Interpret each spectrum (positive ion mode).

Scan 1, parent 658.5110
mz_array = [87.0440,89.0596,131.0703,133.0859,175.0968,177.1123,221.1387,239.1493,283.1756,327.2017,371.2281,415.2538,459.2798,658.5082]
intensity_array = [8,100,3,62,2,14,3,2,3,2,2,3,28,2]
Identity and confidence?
Likely formula C33H68O11 ([M+NH4]+, ion C33H72NO11+). Class: Organooxygen compounds. Elutes at 13.4 min.
Peak assignments: m/z 87.0440 C4H7O2+; m/z 89.0596 C4H9O2+; m/z 177.1123 C8H17O4+; m/z 459.2798 C20H43O11+; m/z 658.5082 C33H72NO11+ precursor
Candidates for C33H68O11 [M+NH4]+, with the chance of each: C13-Alcohol-10-ethoxylate, CCCCCCCCCCCCCOCCOCCOCCOCCOCCOCCOCCOCCOCCOCCO, p=23%; CCCCCCCCCCCC(C)OCCOCCOCCOCCOCCOCCOCCOCCOCCOCCO, p=20%; CC(C)CCCCCCCCCCOCCOCCOCCOCCOCCOCCOCCOCCOCCOCCO, p=5%; not listed, p=52%

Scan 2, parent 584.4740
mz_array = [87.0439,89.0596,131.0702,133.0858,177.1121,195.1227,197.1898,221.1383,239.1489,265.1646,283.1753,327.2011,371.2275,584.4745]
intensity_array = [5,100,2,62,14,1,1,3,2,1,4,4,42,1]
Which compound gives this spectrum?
Tentatively CCCCCCCCCCCCCCOCCOCCOCCOCCOCCOCCOCCOCCO or a related isomer (C30H62O9, [M+NH4]+). Class: Organooxygen compounds. Elutes at 13.4 min.
Peak assignments: m/z 87.0439 C4H7O2+; m/z 89.0596 C4H9O2+; m/z 177.1121 C8H17O4+; m/z 283.1753 C12H27O7+; m/z 371.2275 C16H35O9+; m/z 584.4745 C30H66NO9+ precursor
Candidates for C30H62O9 [M+NH4]+, with the chance of each: CCCCCCCCCCCCCCOCCOCCOCCOCCOCCOCCOCCOCCO, p=60%; not listed, p=40%

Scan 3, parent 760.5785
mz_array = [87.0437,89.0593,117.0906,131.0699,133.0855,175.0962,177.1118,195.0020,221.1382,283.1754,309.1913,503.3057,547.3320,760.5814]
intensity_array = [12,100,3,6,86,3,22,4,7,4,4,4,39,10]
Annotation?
Likely formula C38H78O13 ([M+NH4]+, ion C38H82NO13+). Class: Organooxygen compounds. Elutes at 13.4 min.
Peak assignments: m/z 87.0437 C4H7O2+; m/z 89.0593 C4H9O2+; m/z 131.0699 C6H11O3+; m/z 177.1118 C8H17O4+; m/z 221.1382 C10H21O5+; m/z 309.1913 C14H29O7+; m/z 547.3320 C24H51O13+; m/z 760.5814 C38H82NO13+ precursor
Candidates for C38H78O13 [M+NH4]+, with the chance of each: CCCCCCCCCCCCCCOCCOCCOCCOCCOCCOCCOCCOCCOCCOCCOCCOCCO, p=36%; CCCCCCCCCCCCC(C)OCCOCCOCCOCCOCCOCCOCCOCCOCCOCCOCCOCCO (in silico), p=3%; not listed, p=61%

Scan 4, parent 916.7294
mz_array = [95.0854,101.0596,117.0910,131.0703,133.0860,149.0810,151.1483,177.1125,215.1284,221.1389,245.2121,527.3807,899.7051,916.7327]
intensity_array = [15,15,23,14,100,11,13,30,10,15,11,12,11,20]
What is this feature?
Low-mass fragments fit 151.1483 C11H19+, 149.0810 C6H13O4+, 131.0703 C6H11O3+, 117.0910 C6H13O2+, 101.0596 C5H9O2+, 95.0854 C7H11+. Elutes at 13.5 min.

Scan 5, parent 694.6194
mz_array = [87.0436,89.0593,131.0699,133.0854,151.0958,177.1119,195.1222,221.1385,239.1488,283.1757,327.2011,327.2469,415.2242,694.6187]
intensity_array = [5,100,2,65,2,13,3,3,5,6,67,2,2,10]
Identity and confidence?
Low-mass fragments fit 89.0593 C4H9O2+, 87.0436 C4H7O2+. Elutes at 13.5 min.

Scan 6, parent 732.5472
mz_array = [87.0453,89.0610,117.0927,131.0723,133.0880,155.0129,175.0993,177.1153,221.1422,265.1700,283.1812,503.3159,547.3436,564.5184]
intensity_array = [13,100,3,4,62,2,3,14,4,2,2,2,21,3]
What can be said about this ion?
Tentative composition C36H78NO13+. This scan alone may not settle the call. Elutes at 13.5 min.

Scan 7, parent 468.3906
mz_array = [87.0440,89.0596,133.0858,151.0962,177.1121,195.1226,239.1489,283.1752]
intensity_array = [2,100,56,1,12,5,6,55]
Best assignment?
Likely formula C24H50O7 ([M+NH4]+, ion C24H54NO7+). Class: Organooxygen compounds. Elutes at 13.5 min.
Peak assignments: m/z 195.1226 C8H19O5+; m/z 239.1489 C10H23O6+; m/z 283.1752 C12H27O7+
Candidates for C24H50O7 [M+NH4]+, with the chance of each: Hexaethylene glycol monododecyl ether, CCCCCCCCCCCCOCCOCCOCCOCCOCCOCCO, p=38%; CCCCCCCCCCC(C)OCCOCCOCCOCCOCCOCCO (in silico), p=5%; not listed, p=57%

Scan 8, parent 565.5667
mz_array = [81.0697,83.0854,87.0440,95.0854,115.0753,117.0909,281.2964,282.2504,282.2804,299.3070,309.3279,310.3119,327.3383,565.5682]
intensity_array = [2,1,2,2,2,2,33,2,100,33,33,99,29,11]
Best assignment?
Likely N-[2-(hexadecanoylamino)ethyl]octadecanamide, CCCCCCCCCCCCCCCCCC(=O)NCCNC(=O)CCCCCCCCCCCCCCC or a close isomer (C36H72N2O2, [M+H]+). Class: Fatty Acyls. Elutes at 13.5 min.
Peak assignments: m/z 281.2964 C18H37N2+; m/z 282.2804 C18H36NO+; m/z 299.3070 C18H39N2O+; m/z 309.3279 C20H41N2+; m/z 310.3119 C20H40NO+; m/z 327.3383 C20H43N2O+; m/z 565.5682 C36H73N2O2+ precursor
Candidates for C36H72N2O2 [M+H]+, with the chance of each: N-[2-(hexadecanoylamino)ethyl]octadecanamide, CCCCCCCCCCCCCCCCCC(=O)NCCNC(=O)CCCCCCCCCCCCCCC, p=73%; not listed, p=27%

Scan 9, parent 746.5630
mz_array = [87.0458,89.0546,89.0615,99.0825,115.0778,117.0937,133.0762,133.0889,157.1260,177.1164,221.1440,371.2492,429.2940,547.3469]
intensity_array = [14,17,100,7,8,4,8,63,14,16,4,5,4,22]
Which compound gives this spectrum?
Tentative composition C37H80NO13+. Much of the strong signal is not assigned to this ion. Elutes at 13.6 min.

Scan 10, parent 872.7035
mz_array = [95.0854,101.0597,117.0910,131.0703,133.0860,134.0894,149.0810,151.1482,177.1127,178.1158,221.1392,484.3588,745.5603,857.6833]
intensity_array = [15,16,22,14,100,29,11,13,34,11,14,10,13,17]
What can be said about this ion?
Low-mass fragments fit 151.1482 C11H19+, 149.0810 C6H13O4+, 131.0703 C6H11O3+, 117.0910 C6H13O2+, 101.0597 C5H9O2+, 95.0854 C7H11+. Elutes at 13.6 min.

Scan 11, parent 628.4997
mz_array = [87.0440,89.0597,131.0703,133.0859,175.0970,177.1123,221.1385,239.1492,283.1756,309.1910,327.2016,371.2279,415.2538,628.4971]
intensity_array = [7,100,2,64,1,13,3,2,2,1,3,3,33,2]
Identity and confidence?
Tentatively CCCCCCCCCCCCCCOCCOCCOCCOCCOCCOCCOCCOCCOCCO or a related isomer (C32H66O10, [M+NH4]+). Class: Organooxygen compounds. Elutes at 13.6 min.
Peak assignments: m/z 87.0440 C4H7O2+; m/z 89.0597 C4H9O2+; m/z 177.1123 C8H17O4+; m/z 415.2538 C18H39O10+; m/z 628.4971 C32H70NO10+ precursor
Candidates for C32H66O10 [M+NH4]+, with the chance of each: CCCCCCCCCCCCCCOCCOCCOCCOCCOCCOCCOCCOCCOCCO, p=66%; not listed, p=34%

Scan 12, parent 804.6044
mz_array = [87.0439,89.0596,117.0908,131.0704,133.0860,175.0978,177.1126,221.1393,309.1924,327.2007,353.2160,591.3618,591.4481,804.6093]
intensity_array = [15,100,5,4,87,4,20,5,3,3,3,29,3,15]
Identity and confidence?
Tentative composition C40H86NO14+. Class: Organooxygen compounds. Elutes at 13.6 min.
Peak assignments: m/z 87.0439 C4H7O2+; m/z 89.0596 C4H9O2+; m/z 117.0908 C6H13O2+; m/z 131.0704 C6H11O3+; m/z 177.1126 C8H17O4+; m/z 221.1393 C10H21O5+; m/z 804.6093 C40H86NO14+ precursor
Candidates for C40H82O14 [M+NH4]+, with the chance of each: CCCCCCCCCCCCCCOCCOCCOCCOCCOCCOCCOCCOCCOCCOCCOCCOCCOCCO, p=42%; not listed, p=58%

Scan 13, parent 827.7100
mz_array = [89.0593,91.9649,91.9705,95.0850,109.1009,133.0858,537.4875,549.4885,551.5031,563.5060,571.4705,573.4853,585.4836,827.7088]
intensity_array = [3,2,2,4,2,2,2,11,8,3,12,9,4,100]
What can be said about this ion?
Tentative composition C51H96NaO6+. Elutes at 13.6 min.
Peak assignments: m/z 95.0850 C7H11+; m/z 109.1009 C8H13+; m/z 549.4885 C35H65O4+; m/z 563.5060 C36H67O4+; m/z 571.4705 C35H64NaO4+; m/z 573.4853 C35H66NaO4+; m/z 585.4836 C36H66NaO4+; m/z 827.7088 C51H96NaO6+ precursor

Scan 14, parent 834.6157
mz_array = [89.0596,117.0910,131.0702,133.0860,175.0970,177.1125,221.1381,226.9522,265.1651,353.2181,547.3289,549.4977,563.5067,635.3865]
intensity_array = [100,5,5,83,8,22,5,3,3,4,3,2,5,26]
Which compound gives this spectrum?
Likely formula C41H84O15 ([M+NH4]+, ion C41H88NO15+). Class: Organooxygen compounds. This scan alone may not settle the call. Elutes at 13.6 min.
Peak assignments: m/z 89.0596 C4H9O2+; m/z 117.0910 C6H13O2+; m/z 131.0702 C6H11O3+; m/z 175.0970 C8H15O4+; m/z 177.1125 C8H17O4+; m/z 221.1381 C10H21O5+; m/z 353.2181 C16H33O8+; m/z 635.3865 C28H59O15+
Candidates for C41H84O15 [M+NH4]+, with the chance of each: CCCCCCCCCCCCCOCCOCCOCCOCCOCCOCCOCCOCCOCCOCCOCCOCCOCCOCCO, p=35%; CC(C)CCCCCCCCCCOCCOCCOCCOCCOCCOCCOCCOCCOCCOCCOCCOCCOCCOCCO, p=3%; not listed, p=62%

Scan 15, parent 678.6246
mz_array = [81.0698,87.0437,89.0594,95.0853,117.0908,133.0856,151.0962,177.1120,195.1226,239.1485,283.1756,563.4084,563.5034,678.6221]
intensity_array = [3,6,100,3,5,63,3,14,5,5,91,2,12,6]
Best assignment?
Low-mass fragments fit 89.0594 C4H9O2+, 87.0437 C4H7O2+. Elutes at 13.6 min.

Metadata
Species: Burkholderia
Instrument: Orbitrap ID-X
Sample metadata: method: Orbitrap ID-X LC-MS/MS; extract: XAD resin
Title: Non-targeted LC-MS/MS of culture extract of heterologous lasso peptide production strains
